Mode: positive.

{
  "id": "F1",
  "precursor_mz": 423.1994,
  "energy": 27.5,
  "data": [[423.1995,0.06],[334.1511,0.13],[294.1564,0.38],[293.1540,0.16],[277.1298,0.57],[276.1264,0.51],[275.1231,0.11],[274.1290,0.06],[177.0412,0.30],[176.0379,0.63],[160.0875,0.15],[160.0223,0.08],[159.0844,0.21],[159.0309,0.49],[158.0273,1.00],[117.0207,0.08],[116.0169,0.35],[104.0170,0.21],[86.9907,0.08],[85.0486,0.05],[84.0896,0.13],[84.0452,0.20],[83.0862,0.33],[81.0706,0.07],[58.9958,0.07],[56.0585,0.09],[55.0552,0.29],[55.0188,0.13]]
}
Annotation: Losses from the precursor: C5H7NO3 to 294.1564. Fragments with one fitting formula: 160.0875 C9H10N3+, 83.0862 C6H11+.

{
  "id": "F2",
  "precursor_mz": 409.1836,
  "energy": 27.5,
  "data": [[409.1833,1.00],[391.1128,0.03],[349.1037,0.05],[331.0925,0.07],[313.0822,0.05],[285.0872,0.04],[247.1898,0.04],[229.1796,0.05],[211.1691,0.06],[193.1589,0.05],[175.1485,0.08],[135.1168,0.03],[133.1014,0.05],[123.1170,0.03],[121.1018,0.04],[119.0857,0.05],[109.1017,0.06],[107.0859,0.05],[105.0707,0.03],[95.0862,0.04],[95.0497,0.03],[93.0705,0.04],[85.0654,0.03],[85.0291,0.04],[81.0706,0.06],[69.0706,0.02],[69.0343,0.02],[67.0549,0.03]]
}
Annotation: Fragments with one fitting formula: 135.1168 C10H15+, 133.1014 C10H13+, 123.1170 C9H15+, 121.1018 C9H13+, 119.0857 C9H11+, 109.1017 C8H13+, 107.0859 C8H11+, 95.0862 C7H11+, 95.0497 C6H7O+, 93.0705 C7H9+, 85.0654 C5H9O+, 85.0291 C4H5O2+, 81.0706 C6H9+, 67.0549 C5H7+.

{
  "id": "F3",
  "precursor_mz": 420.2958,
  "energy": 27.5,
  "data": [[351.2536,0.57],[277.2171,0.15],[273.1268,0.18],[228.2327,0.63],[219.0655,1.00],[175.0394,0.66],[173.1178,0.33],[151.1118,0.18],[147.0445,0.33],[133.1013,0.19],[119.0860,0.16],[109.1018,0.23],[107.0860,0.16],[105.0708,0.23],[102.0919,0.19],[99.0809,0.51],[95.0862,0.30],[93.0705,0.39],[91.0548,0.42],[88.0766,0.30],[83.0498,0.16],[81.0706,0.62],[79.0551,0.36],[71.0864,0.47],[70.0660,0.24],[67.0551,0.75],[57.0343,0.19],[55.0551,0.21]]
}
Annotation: Ion formula probably C21H42NO7+. Estimated probability 0.68.
Peak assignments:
277.2171 C18H29O2+
228.2327 C14H30NO+
175.0394 C10H7O3+
173.1178 C9H17O3+
151.1118 C10H15O+
147.0445 C9H7O2+
133.1013 C10H13+
119.0860 C9H11+
109.1018 C8H13+
107.0860 C8H11+
105.0708 C8H9+
99.0809 C6H11O+
95.0862 C7H11+
93.0705 C7H9+
91.0548 C7H7+
83.0498 C5H7O+
81.0706 C6H9+
79.0551 C6H7+
71.0864 C5H11+
67.0551 C5H7+
57.0343 C3H5O+
55.0551 C4H7+

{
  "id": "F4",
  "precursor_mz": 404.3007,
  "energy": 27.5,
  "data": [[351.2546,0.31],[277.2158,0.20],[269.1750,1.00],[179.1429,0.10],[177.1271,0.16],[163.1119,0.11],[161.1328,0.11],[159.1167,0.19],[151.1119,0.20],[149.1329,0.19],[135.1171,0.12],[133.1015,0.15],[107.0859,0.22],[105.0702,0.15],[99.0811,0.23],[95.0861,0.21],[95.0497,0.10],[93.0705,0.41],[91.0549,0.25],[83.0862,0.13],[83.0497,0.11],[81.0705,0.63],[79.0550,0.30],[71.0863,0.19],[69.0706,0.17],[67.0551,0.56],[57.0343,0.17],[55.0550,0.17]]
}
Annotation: Likely formula C21H38O6 ([M+NH4]+, ion C21H42NO6+). Estimated probability 0.95.
Peak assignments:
351.2546 C21H35O4+ (2 H2O + NH3 lost)
277.2158 C18H29O2+
179.1429 C12H19O+
177.1271 C12H17O+
163.1119 C11H15O+
161.1328 C12H17+
159.1167 C12H15+
151.1119 C10H15O+
149.1329 C11H17+
135.1171 C10H15+
133.1015 C10H13+
107.0859 C8H11+
105.0702 C8H9+
99.0811 C6H11O+
95.0861 C7H11+
95.0497 C6H7O+
93.0705 C7H9+
91.0549 C7H7+
83.0862 C6H11+
83.0497 C5H7O+
81.0705 C6H9+
79.0550 C6H7+
71.0863 C5H11+
69.0706 C5H9+
67.0551 C5H7+
57.0343 C3H5O+
55.0550 C4H7+

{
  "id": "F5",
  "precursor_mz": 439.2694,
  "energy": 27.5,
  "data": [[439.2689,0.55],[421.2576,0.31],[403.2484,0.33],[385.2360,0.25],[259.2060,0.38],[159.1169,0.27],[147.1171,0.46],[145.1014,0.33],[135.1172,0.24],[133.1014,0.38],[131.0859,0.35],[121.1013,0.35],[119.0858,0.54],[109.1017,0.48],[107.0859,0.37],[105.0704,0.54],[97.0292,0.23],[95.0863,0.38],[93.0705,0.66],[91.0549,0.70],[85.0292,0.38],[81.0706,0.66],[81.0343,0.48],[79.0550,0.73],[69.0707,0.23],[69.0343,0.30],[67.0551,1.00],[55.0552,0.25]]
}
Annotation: Likely formula C24H38O7 ([M+H]+, ion C24H39O7+). Estimated probability 0.83.
Peak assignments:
439.2689 precursor
403.2484 C24H35O5+ (2 H2O lost)
259.2060 C18H27O+
159.1169 C12H15+
147.1171 C11H15+
145.1014 C11H13+
135.1172 C10H15+
133.1014 C10H13+
131.0859 C10H11+
121.1013 C9H13+
119.0858 C9H11+
109.1017 C8H13+
107.0859 C8H11+
105.0704 C8H9+
97.0292 C5H5O2+
95.0863 C7H11+
93.0705 C7H9+
91.0549 C7H7+
85.0292 C4H5O2+
81.0706 C6H9+
81.0343 C5H5O+
79.0550 C6H7+
69.0707 C5H9+
69.0343 C4H5O+
67.0551 C5H7+
55.0552 C4H7+

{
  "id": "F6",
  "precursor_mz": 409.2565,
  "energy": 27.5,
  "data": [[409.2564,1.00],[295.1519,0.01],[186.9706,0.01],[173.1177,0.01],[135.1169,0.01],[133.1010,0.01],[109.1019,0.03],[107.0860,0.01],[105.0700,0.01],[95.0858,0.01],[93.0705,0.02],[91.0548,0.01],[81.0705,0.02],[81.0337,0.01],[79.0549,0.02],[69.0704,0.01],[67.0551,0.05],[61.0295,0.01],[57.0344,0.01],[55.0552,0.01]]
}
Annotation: Likely formula C21H38O6 ([M+Na]+, ion C21H38NaO6+). Estimated probability 0.88.
Peak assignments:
409.2564 precursor
295.1519 C14H24NaO5+
173.1177 C9H17O3+
135.1169 C10H15+
133.1010 C10H13+
109.1019 C8H13+
107.0860 C8H11+
105.0700 C8H9+
95.0858 C7H11+
93.0705 C7H9+
91.0548 C7H7+
81.0705 C6H9+
81.0337 C5H5O+
79.0549 C6H7+
69.0704 C5H9+
67.0551 C5H7+
57.0344 C3H5O+
55.0552 C4H7+

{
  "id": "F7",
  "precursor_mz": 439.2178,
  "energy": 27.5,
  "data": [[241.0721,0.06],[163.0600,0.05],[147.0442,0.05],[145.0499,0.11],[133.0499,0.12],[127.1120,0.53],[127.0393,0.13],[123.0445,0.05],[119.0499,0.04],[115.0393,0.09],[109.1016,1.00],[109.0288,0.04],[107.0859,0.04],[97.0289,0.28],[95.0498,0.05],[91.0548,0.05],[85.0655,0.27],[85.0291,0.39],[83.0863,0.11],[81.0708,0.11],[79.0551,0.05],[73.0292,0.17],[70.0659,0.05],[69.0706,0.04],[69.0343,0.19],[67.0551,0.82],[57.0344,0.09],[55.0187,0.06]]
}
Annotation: Likely formula C19H34O11 ([M+H]+, ion C19H35O11+). Likely class: Fatty Acyls. Estimated probability 0.85.
Peak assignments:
163.0600 C6H11O5+
147.0442 C9H7O2+
145.0499 C6H9O4+
133.0499 C5H9O4+
127.1120 C8H15O+
127.0393 C6H7O3+
123.0445 C7H7O2+
119.0499 C8H7O+
115.0393 C5H7O3+
109.1016 C8H13+
109.0288 C6H5O2+
107.0859 C8H11+
97.0289 C5H5O2+
95.0498 C6H7O+
91.0548 C7H7+
85.0655 C5H9O+
85.0291 C4H5O2+
83.0863 C6H11+
81.0708 C6H9+
79.0551 C6H7+
73.0292 C3H5O2+
69.0706 C5H9+
69.0343 C4H5O+
67.0551 C5H7+
57.0344 C3H5O+
55.0187 C3H3O+

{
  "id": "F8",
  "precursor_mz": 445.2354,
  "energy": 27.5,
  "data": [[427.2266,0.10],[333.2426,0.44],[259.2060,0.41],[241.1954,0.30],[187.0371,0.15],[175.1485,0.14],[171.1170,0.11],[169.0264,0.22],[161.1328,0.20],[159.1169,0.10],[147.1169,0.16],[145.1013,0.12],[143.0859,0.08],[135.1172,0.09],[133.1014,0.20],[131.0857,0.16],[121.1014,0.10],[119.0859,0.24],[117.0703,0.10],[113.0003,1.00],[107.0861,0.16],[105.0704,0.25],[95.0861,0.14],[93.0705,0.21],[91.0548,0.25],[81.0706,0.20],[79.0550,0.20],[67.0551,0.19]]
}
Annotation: Likely formula C22H37O7P ([M+H]+, ion C22H38O7P+). Estimated probability 0.83.
Peak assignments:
427.2266 C22H36O6P+ (H2O lost)
333.2426 C21H33O3+
259.2060 C18H27O+
241.1954 C18H25+
187.0371 C4H12O6P+
175.1485 C13H19+
171.1170 C13H15+
169.0264 C4H10O5P+
161.1328 C12H17+
159.1169 C12H15+
147.1169 C11H15+
145.1013 C11H13+
143.0859 C11H11+
135.1172 C10H15+
133.1014 C10H13+
131.0857 C10H11+
121.1014 C9H13+
119.0859 C9H11+
117.0703 C9H9+
113.0003 CH6O4P+
107.0861 C8H11+
105.0704 C8H9+
95.0861 C7H11+
93.0705 C7H9+
91.0548 C7H7+
81.0706 C6H9+
79.0550 C6H7+
67.0551 C5H7+
Structure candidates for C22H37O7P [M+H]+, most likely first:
CCC=CCC=CCC=CCC=CCCCCC(=O)OCC(O)COP(=O)(O)OC (in silico): 0.08
CCC=CCC=CCC=CCC=CCCCCC(=O)OC(CO)COP(=O)(O)OC (in silico): 0.03
none of these: 0.89

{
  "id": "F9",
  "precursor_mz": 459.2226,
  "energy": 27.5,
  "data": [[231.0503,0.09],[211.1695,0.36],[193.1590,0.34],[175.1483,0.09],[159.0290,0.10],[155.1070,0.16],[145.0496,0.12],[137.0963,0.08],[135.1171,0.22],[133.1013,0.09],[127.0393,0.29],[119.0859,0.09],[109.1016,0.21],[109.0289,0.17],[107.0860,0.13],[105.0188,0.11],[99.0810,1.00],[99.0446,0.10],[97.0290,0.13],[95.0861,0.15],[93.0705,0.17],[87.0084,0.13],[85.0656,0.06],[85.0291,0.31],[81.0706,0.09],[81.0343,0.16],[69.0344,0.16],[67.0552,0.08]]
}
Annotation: Likely formula C22H34O10 ([M+H]+, ion C22H35O10+). Estimated probability 0.84.
Peak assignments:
231.0503 C9H11O7+
211.1695 C13H23O2+
193.1590 C13H21O+
175.1483 C13H19+
159.0290 C6H7O5+
155.1070 C9H15O2+
145.0496 C6H9O4+
137.0963 C9H13O+
135.1171 C10H15+
133.1013 C10H13+
127.0393 C6H7O3+
119.0859 C9H11+
109.1016 C8H13+
109.0289 C6H5O2+
107.0860 C8H11+
105.0188 C3H5O4+
99.0810 C6H11O+
99.0446 C5H7O2+
97.0290 C5H5O2+
95.0861 C7H11+
93.0705 C7H9+
87.0084 C3H3O3+
85.0656 C5H9O+
85.0291 C4H5O2+
81.0706 C6H9+
81.0343 C5H5O+
69.0344 C4H5O+
67.0552 C5H7+

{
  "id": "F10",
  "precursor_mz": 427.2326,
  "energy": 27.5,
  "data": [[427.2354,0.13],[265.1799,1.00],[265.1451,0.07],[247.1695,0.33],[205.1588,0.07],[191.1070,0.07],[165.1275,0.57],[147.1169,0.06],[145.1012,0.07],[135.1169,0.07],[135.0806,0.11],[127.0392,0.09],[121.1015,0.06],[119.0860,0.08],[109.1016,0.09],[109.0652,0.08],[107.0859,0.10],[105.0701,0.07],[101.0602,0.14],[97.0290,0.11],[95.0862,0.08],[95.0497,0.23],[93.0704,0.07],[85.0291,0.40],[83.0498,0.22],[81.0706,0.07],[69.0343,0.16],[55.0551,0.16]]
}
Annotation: Likely formula C22H34O8 ([M+H]+, ion C22H35O8+). Estimated probability 0.75.
Peak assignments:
427.2354 precursor
265.1799 C16H25O3+
247.1695 C16H23O2+
205.1588 C14H21O+
191.1070 C12H15O2+
165.1275 C11H17O+
147.1169 C11H15+
145.1012 C11H13+
135.1169 C10H15+
135.0806 C9H11O+
127.0392 C6H7O3+
121.1015 C9H13+
119.0860 C9H11+
109.1016 C8H13+
109.0652 C7H9O+
107.0859 C8H11+
105.0701 C8H9+
101.0602 C5H9O2+
97.0290 C5H5O2+
95.0862 C7H11+
95.0497 C6H7O+
93.0704 C7H9+
85.0291 C4H5O2+
83.0498 C5H7O+
81.0706 C6H9+
69.0343 C4H5O+
55.0551 C4H7+

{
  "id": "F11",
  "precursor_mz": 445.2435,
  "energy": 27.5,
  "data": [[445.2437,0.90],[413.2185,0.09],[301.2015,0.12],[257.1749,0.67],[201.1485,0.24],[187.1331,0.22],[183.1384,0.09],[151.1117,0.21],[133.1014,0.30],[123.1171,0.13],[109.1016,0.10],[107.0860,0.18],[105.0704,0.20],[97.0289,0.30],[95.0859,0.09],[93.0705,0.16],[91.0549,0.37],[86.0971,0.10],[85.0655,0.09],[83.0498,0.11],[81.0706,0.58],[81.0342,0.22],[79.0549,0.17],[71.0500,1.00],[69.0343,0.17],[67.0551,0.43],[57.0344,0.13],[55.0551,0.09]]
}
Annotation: Fragments with one fitting formula: 151.1117 C10H15O+, 133.1014 C10H13+, 123.1171 C9H15+, 109.1016 C8H13+, 107.0860 C8H11+, 105.0704 C8H9+, 97.0289 C5H5O2+, 95.0859 C7H11+, 93.0705 C7H9+, 91.0549 C7H7+, 86.0971 C5H12N+, 85.0655 C5H9O+, 83.0498 C5H7O+, 81.0706 C6H9+, 81.0342 C5H5O+, 79.0549 C6H7+.

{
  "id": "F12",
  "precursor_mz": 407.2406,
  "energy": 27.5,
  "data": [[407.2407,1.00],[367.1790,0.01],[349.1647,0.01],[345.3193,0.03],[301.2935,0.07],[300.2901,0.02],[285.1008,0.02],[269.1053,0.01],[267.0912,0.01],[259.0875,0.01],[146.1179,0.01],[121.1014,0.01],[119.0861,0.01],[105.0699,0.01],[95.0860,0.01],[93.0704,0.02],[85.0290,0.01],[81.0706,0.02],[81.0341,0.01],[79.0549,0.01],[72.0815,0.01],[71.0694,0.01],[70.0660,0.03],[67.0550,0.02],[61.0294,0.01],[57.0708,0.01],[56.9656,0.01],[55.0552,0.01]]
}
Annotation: Fragments with one fitting formula: 146.1179 C7H16NO2+, 121.1014 C9H13+, 119.0861 C9H11+, 105.0699 C8H9+, 95.0860 C7H11+, 93.0704 C7H9+, 85.0290 C4H5O2+, 81.0706 C6H9+, 81.0341 C5H5O+, 79.0549 C6H7+, 72.0815 C4H10N+.

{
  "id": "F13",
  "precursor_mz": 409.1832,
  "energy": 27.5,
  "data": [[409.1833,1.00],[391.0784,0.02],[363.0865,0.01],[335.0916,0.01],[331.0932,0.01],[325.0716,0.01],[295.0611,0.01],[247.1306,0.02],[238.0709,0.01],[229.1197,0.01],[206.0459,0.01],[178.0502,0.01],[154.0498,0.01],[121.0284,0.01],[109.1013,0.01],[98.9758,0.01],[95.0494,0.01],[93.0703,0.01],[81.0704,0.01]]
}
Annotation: Losses from the precursor: C6H10O5 to 247.1306, C6H12O6 to 229.1197. Fragments with one fitting formula: 154.0498 C7H8NO3+, 109.1013 C8H13+, 95.0494 C6H7O+, 93.0703 C7H9+, 81.0704 C6H9+.

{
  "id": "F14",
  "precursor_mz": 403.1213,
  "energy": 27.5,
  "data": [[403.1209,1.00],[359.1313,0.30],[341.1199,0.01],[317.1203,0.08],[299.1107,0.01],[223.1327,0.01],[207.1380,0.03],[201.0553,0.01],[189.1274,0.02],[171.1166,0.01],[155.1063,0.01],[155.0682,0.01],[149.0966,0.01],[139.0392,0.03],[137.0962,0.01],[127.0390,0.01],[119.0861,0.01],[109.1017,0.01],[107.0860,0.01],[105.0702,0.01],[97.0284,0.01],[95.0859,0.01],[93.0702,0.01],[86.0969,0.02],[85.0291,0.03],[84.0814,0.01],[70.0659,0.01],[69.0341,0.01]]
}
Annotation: Losses from the precursor: CO2 to 359.1313, C3H2O3 to 317.1203. Candidate ion formulas, none certain: C15H24NaO11+, score 0.58. Top candidate: [M+Na]+ of C15H24O11. If C15H24NaO11+: fragment formulas: 359.1313 C14H24NaO9+, 317.1203 C12H22NaO8+, 207.1380 C13H19O2+, 189.1274 C13H17O+, 155.0682 C6H12NaO3+, 139.0392 C7H7O3+, 127.0390 C6H7O3+, 85.0291 C4H5O2+.

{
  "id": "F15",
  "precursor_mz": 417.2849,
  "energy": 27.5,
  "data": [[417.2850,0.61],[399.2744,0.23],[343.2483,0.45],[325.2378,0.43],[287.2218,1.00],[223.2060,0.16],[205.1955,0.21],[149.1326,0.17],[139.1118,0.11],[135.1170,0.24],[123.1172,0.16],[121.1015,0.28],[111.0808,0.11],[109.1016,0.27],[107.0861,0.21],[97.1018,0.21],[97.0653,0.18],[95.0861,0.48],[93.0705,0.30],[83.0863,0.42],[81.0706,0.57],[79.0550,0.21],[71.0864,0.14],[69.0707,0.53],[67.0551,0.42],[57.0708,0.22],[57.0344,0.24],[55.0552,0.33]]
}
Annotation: Ion formula probably C22H41O7+.
Peak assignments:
417.2850 precursor
399.2744 C22H39O6+ (H2O lost)
343.2483 C19H35O5+ (C3H6O2 lost)
325.2378 C19H33O4+ (C3H8O3 lost)
287.2218 C16H31O4+
223.2060 C15H27O+
205.1955 C15H25+
149.1326 C11H17+
139.1118 C9H15O+
135.1170 C10H15+
123.1172 C9H15+
121.1015 C9H13+
111.0808 C7H11O+
109.1016 C8H13+
107.0861 C8H11+
97.1018 C7H13+
97.0653 C6H9O+
95.0861 C7H11+
93.0705 C7H9+
83.0863 C6H11+
81.0706 C6H9+
79.0550 C6H7+
71.0864 C5H11+
69.0707 C5H9+
67.0551 C5H7+
57.0708 C4H9+
57.0344 C3H5O+
55.0552 C4H7+

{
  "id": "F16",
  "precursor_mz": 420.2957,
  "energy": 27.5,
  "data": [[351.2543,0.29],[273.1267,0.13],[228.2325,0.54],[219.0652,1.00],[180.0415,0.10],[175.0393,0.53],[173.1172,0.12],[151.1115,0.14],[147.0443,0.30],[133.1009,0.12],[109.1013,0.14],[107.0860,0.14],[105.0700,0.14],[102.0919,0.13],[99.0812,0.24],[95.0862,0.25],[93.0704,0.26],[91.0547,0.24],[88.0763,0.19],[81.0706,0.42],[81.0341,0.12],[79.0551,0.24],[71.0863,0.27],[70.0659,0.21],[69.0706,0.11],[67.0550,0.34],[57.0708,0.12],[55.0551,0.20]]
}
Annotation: Fragments with one fitting formula: 173.1172 C9H17O3+, 133.1009 C10H13+, 109.1013 C8H13+, 107.0860 C8H11+, 105.0700 C8H9+, 102.0919 C5H12NO+, 99.0812 C6H11O+, 95.0862 C7H11+, 93.0704 C7H9+, 91.0547 C7H7+, 88.0763 C4H10NO+, 81.0341 C5H5O+, 69.0706 C5H9+.

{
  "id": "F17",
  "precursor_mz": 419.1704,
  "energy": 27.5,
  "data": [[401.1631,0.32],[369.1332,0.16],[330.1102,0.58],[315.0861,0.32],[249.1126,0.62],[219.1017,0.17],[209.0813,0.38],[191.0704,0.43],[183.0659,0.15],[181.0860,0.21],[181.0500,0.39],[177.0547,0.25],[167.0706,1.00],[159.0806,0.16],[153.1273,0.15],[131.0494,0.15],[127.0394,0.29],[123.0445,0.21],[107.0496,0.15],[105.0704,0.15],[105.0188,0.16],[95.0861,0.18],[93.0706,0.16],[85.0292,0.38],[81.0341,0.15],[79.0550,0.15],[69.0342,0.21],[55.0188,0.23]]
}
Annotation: Likely syringaresinol, COc1cc(C2OCC3C(c4cc(OC)c(O)c(OC)c4)OCC23)cc(OC)c1O (C22H26O8, [M+H]+). Estimated probability 0.78.
Peak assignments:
369.1332 C21H21O6+ (CH6O2 lost)
330.1102 C18H18O6+•
315.0861 C17H15O6+
249.1126 C14H17O4+
219.1017 C13H15O3+
209.0813 C11H13O4+
191.0704 C11H11O3+
183.0659 C9H11O4+
181.0860 C10H13O3+
181.0500 C9H9O4+
177.0547 C10H9O3+
167.0706 C9H11O3+
159.0806 C11H11O+
153.1273 C10H17O+
131.0494 C9H7O+
127.0394 C6H7O3+
123.0445 C7H7O2+
107.0496 C7H7O+
105.0704 C8H9+
105.0188 C3H5O4+
95.0861 C7H11+
93.0706 C7H9+
85.0292 C4H5O2+
81.0341 C5H5O+
79.0550 C6H7+
69.0342 C4H5O+
55.0188 C3H3O+
Structure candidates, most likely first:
syringaresinol, COc1cc(C2OCC3C(c4cc(OC)c(O)c(OC)c4)OCC23)cc(OC)c1O as [M+H]+: 0.78
COc1cc(C2OC(c3cc(OC)c(O)c(OC)c3)C(CO)C2CO)cc(OC)c1O as [M+H-H2O]+: 0.04
none of these: 0.18

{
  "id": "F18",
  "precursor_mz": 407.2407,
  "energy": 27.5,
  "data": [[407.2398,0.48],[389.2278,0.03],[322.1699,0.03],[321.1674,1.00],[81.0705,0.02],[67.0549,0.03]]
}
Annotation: Likely formula C21H36O6 ([M+Na]+, ion C21H36NaO6+). Estimated probability 0.87.
Peak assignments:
407.2398 precursor
321.1674 C16H26NaO5+ (C5H10O lost)

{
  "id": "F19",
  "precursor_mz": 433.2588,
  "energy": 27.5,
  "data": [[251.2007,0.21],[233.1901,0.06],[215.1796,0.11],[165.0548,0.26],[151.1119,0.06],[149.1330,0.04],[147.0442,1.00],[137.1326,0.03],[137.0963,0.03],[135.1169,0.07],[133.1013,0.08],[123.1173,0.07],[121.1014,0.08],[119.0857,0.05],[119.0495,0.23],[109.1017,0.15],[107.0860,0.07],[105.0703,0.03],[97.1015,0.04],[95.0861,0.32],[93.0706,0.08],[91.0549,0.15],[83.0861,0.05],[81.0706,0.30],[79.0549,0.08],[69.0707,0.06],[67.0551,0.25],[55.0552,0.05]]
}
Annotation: Likely formula C25H36O6 ([M+H]+, ion C25H37O6+). Estimated probability 0.84.
Peak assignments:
251.2007 C16H27O2+
233.1901 C16H25O+
215.1796 C16H23+
165.0548 C9H9O3+
151.1119 C10H15O+
149.1330 C11H17+
147.0442 C9H7O2+
135.1169 C10H15+
133.1013 C10H13+
123.1173 C9H15+
121.1014 C9H13+
119.0857 C9H11+
119.0495 C8H7O+
109.1017 C8H13+
107.0860 C8H11+
97.1015 C7H13+
95.0861 C7H11+
93.0706 C7H9+
91.0549 C7H7+
83.0861 C6H11+
81.0706 C6H9+
79.0549 C6H7+
69.0707 C5H9+
67.0551 C5H7+
55.0552 C4H7+

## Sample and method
Organism listed for the study: Robinia pseudoacacia
Instrument: Q Exactive
Title: Reference metabolome of Robinia pseudoacacia, several tissues, redundant spectra removed
